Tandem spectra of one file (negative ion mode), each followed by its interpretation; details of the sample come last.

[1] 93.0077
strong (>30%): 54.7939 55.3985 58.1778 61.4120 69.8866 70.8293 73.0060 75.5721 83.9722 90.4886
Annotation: Likely inorganic or metal-containing ion. This scan alone may not settle the call. Confidence 0.78. Elutes at 7.5 min. Collision energy 35.

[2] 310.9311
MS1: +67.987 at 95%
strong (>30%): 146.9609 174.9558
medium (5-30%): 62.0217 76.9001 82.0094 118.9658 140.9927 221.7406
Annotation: Likely inorganic or metal-containing ion. Confidence 0.80. Elutes at 7.5 min. Collision energy 35.

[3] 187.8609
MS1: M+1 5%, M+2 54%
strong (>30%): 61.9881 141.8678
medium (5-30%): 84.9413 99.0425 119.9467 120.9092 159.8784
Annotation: Likely inorganic or metal-containing ion. Confidence 0.80. Elutes at 7.5 min. Collision energy 35.

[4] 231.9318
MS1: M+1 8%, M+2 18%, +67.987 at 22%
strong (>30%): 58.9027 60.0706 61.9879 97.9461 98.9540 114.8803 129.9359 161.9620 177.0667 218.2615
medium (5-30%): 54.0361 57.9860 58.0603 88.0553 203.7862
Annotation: Likely inorganic or metal-containing ion. This scan alone may not settle the call. Confidence 0.78. Elutes at 7.5 min. Collision energy 35.

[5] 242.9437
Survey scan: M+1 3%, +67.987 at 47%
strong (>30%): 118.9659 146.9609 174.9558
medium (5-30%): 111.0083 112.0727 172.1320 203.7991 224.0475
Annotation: Likely inorganic or metal-containing ion. This scan alone may not settle the call. Confidence 0.78. Elutes at 7.5 min. Collision energy 35.

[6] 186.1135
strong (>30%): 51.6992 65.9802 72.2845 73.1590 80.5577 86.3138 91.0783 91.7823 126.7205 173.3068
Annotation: Best ion formula, uncertain: C9H16NO3-. This scan alone may not settle the call. Some main peaks are unassigned, so the spectrum may be mixed. Elutes at 7.5 min. Collision energy 35.

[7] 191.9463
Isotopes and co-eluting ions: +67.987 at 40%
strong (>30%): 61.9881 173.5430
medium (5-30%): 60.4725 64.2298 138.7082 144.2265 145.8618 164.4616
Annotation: Likely inorganic or metal-containing ion. This scan alone may not settle the call. Confidence 0.78. Elutes at 7.5 min. Collision energy 35.

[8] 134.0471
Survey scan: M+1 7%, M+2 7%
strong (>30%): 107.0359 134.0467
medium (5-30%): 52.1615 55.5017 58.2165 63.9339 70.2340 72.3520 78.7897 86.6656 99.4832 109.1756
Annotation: The ion is C5H4N5-. This scan alone may not settle the call. Some main peaks are unassigned, so the spectrum may be mixed. Elutes at 7.5 min. Collision energy 35.

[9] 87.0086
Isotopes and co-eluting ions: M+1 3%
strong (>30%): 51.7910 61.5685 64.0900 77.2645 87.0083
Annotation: The ion is C3H3O3-. Possibly formed in the source. Some main peaks are unassigned, so the spectrum may be mixed. Elutes at 7.6 min. Collision energy 35.

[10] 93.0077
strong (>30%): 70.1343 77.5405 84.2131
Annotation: Likely inorganic or metal-containing ion. This scan alone may not settle the call. Confidence 0.78. Elutes at 7.6 min. Collision energy 35.

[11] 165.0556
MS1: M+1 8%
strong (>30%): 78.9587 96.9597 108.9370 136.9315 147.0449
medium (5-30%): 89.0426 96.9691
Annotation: The ion is C9H9O3-. Some main peaks are unassigned, so the spectrum may be mixed. Elutes at 7.6 min. Collision energy 35.

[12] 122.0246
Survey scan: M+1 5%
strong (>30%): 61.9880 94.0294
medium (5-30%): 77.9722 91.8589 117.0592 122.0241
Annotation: Best ion formula, uncertain: C6H4NO2-. This scan alone may not settle the call. Some main peaks are unassigned, so the spectrum may be mixed. Elutes at 7.6 min. Collision energy 35.

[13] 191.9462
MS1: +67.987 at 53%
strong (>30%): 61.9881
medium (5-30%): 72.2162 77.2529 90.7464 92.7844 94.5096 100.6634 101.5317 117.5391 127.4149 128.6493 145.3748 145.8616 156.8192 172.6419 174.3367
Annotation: Likely inorganic or metal-containing ion. This scan alone may not settle the call. Confidence 0.78. Elutes at 7.6 min. Collision energy 35.

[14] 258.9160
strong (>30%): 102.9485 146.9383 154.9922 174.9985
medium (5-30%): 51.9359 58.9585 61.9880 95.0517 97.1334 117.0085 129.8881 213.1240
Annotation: Likely inorganic or metal-containing ion. Confidence 0.80. The spectrum may be mixed. Elutes at 7.6 min. Collision energy 35.

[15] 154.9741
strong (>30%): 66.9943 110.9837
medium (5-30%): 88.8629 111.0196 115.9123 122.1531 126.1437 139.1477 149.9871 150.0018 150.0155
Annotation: Neutral losses: CO2 to 110.9837. Elutes at 7.6 min. Collision energy 35.

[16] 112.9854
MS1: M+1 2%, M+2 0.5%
strong (>30%): 68.9955 [CF3-]
Annotation: Tentatively Trifluoroacetic acid, O=C(O)C(F)(F)F (C2HF3O2, [M-H]-). Confidence 0.60. Elutes at 7.6 min. Collision energy 35.
Candidates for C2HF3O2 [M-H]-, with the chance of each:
- 0.60 Trifluoroacetic acid, O=C(O)C(F)(F)F
- 0.40 something else

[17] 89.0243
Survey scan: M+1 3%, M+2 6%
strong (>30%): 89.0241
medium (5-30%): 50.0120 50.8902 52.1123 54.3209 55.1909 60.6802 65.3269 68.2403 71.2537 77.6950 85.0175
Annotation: Best ion formula, uncertain: C3H5O3-. Possibly formed in the source. Some main peaks are unassigned, so the spectrum may be mixed. Elutes at 7.6 min. Collision energy 35.

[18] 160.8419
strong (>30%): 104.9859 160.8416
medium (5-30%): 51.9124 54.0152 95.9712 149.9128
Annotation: Likely inorganic or metal-containing ion. This scan alone may not settle the call. Confidence 0.78. Elutes at 7.6 min. Collision energy 35.

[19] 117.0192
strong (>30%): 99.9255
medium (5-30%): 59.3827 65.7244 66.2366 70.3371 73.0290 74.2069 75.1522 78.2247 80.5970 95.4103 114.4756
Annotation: The ion is C4H5O4-. Some main peaks are unassigned, so the spectrum may be mixed. The spectrum may be mixed. Elutes at 7.6 min. Collision energy 35.

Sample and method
Species: Vibrio cholerae
MS platform: Thermo Fusion Orbitrap
Run details: genotype: wild type; strain: N16961 background; method: rp neg; material: bacterial cells; sample source: Bacterial origin
Project: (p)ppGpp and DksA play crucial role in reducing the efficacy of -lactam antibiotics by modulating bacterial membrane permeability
